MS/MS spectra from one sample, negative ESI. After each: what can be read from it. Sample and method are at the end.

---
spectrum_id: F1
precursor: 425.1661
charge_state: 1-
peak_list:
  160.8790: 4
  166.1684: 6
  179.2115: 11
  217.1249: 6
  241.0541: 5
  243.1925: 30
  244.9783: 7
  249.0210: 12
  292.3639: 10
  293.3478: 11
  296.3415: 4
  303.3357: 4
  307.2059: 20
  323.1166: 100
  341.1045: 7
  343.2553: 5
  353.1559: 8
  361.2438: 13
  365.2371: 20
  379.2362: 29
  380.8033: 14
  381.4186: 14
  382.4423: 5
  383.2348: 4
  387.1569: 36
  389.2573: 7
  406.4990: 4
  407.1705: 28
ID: Composition C17H29O12-; not identified further. A better scan would help confirm this. Some main peaks are unassigned, so the spectrum may be mixed. Retention 2197 s. Collision energy 35.

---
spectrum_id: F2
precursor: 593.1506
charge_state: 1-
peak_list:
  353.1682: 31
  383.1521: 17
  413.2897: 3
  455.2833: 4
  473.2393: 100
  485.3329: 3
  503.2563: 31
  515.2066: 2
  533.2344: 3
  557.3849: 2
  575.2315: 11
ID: Best ion formula, uncertain: C27H29O15-. Some main peaks are unassigned, so the spectrum may be mixed. Retention 2199 s. Collision energy 35.

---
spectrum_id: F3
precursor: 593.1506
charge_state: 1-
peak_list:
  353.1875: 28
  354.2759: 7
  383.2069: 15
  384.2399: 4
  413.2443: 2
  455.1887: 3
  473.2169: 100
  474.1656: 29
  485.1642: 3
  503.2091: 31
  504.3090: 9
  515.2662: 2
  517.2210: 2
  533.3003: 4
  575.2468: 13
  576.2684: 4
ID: Best ion formula, uncertain: C27H29O15-. A better scan would help confirm this. Some main peaks are unassigned, so the spectrum may be mixed. Retention 2199 s. Collision energy 35.

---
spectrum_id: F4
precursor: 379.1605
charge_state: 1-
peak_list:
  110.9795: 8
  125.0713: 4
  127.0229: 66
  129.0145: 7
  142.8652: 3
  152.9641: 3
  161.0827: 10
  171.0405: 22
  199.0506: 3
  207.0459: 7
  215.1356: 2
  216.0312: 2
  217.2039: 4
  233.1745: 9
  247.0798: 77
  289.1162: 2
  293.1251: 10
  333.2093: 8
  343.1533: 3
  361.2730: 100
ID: Best ion formula, uncertain: C16H27O10-. Some main peaks are unassigned, so the spectrum may be mixed. Retention 2201 s. Collision energy 35.

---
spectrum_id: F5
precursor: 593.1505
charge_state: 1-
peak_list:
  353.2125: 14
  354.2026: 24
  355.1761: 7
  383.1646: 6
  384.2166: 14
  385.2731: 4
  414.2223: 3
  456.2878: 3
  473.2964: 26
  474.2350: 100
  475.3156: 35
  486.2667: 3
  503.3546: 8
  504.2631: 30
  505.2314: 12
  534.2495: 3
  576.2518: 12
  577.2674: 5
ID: Best ion formula, uncertain: C27H29O15-. Some main peaks are unassigned, so the spectrum may be mixed. Retention 2203 s. Collision energy 35.

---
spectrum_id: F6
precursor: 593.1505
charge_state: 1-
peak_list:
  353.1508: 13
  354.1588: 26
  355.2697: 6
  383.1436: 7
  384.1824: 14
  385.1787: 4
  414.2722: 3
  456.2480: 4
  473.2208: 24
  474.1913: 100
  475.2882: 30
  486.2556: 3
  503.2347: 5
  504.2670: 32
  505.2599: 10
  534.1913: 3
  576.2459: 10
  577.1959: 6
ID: Best ion formula, uncertain: C27H29O15-. A better scan would help confirm this. Some main peaks are unassigned, so the spectrum may be mixed. Retention 2204 s. Collision energy 35.

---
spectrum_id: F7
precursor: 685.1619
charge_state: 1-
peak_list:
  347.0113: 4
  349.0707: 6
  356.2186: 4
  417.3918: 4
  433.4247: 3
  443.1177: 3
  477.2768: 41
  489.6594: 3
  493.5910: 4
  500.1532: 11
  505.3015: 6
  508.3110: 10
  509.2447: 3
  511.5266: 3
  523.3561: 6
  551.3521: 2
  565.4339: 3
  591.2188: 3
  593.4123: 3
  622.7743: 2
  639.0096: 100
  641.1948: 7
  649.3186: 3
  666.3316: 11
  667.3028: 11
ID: Best ion formula, uncertain: C29H33O19-. Some main peaks are unassigned, so the spectrum may be mixed. Retention 2220 s. Collision energy 35.

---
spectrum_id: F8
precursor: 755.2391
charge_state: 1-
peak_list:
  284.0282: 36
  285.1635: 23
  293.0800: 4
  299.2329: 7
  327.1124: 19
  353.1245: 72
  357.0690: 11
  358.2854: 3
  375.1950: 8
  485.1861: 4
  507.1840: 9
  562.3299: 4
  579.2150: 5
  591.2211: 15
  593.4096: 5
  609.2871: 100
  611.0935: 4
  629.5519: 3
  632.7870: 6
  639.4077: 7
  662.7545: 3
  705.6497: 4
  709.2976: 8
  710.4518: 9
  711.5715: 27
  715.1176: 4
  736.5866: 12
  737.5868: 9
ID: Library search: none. Tentative formulas, best first: C45H37F2N2O5S- (score 0.19, explains 66%). Retention 2220 s. Collision energy 35.

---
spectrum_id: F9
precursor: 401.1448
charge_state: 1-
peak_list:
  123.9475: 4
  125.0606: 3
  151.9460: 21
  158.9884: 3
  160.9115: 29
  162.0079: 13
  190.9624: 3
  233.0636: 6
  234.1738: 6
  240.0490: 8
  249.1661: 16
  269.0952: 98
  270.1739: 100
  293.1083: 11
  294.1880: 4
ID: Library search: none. Tentative formulas, best first: C20H22FN4O2S- (score 0.90, explains 59%). Top candidate: [M-H]- of C20H23FN4O2S. Retention 2224 s. Collision energy 35.

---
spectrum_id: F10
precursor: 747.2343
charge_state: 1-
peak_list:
  301.0442: 13
  337.1285: 3
  343.0729: 14
  344.4017: 13
  345.2441: 5  # C22H33O3-
  355.2164: 2
  387.2019: 2
  390.9611: 3
  401.2322: 100  # C24H33O5-
  402.1453: 7
  433.1172: 3
  497.3976: 4
  546.3525: 4
  553.2074: 2
  566.6655: 3
  570.4092: 2
  577.7925: 2
  584.5688: 3
  612.9931: 3
  653.0768: 2
  657.2044: 12  # C29H37O17-
  702.3997: 19
  703.4860: 3
  724.8492: 6
  727.5267: 4
  728.3840: 11
  729.3355: 9
  730.5859: 2
ID: Best ion formula, uncertain: C32H43O20-. Confidence 0.58. Retention 2229 s. Collision energy 35.

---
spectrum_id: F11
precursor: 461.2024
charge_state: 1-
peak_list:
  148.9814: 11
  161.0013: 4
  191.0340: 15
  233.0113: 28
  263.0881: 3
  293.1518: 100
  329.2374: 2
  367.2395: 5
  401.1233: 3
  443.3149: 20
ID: Composition C21H33O11-; not identified further. A better scan would help confirm this. Retention 2237 s. Collision energy 35.

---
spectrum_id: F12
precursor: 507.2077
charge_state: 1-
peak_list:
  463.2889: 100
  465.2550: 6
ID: Composition C22H35O13-; not identified further. A better scan would help confirm this. Some main peaks are unassigned, so the spectrum may be mixed. Retention 2239 s. Collision energy 35.

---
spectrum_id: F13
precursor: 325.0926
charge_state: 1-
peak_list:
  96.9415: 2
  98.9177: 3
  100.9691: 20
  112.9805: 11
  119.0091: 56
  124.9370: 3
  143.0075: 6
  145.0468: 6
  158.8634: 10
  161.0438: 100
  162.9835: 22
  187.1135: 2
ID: Best ion formula, uncertain: C15H17O8-. Some main peaks are unassigned, so the spectrum may be mixed. Retention 2241 s. Collision energy 35.

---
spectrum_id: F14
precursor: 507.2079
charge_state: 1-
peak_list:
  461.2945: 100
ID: Composition C22H35O13-; not identified further. A better scan would help confirm this. Some main peaks are unassigned, so the spectrum may be mixed. Retention 2249 s. Collision energy 35.

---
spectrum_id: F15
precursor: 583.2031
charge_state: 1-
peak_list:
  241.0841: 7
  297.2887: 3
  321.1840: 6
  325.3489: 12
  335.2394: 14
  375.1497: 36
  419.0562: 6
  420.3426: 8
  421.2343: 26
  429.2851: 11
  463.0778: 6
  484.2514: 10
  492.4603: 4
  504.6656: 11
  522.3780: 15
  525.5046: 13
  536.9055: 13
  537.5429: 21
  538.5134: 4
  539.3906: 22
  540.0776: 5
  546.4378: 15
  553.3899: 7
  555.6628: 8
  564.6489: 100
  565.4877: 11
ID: Best ion formula, uncertain: C27H35O14-. Some main peaks are unassigned, so the spectrum may be mixed. Retention 2249 s. Collision energy 35.

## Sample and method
Listed for the study as a whole: Petroselinum crispum, blank sample
Mass spectrometer: LTQ-FT (Thermo Fisher Scientific)
This injection: treatment: cultivation shelf grown; organism: Petroselinum crispum; tissue: shoot
Project: LC-MS analysis of parsley
